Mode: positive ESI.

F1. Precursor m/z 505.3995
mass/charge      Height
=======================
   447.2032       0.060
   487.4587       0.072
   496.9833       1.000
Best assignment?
Tentative composition C30H53N2O4+. This scan alone may not settle the call. Some main peaks are unassigned, so the spectrum may be mixed. RT = 1480 s

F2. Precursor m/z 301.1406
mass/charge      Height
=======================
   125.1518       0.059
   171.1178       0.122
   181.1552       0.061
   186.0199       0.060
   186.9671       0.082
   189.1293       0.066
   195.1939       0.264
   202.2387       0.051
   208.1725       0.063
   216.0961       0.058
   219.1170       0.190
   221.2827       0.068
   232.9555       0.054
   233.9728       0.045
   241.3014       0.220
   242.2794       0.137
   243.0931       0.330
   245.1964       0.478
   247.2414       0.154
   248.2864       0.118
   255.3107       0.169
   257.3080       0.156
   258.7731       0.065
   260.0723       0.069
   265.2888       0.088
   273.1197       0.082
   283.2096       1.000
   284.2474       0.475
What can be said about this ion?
Ion formula C16H22NaO4+; adduct and structure open. This ion alone may not settle the call. Some main peaks are unassigned, so the spectrum may be mixed. RT = 1481 s

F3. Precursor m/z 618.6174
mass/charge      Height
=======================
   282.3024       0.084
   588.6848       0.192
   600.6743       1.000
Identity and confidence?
Ion formula C41H80NO2+; adduct and structure open. This scan alone may not settle the call. Some main peaks are unassigned, so the spectrum may be mixed. RT = 1485 s

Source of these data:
Species: Homo sapiens
Mass spectrometer: LTQ Velos ETD
Material: blood plasma
Method: LC-MS/MS lipidomics, positive mode
Clinical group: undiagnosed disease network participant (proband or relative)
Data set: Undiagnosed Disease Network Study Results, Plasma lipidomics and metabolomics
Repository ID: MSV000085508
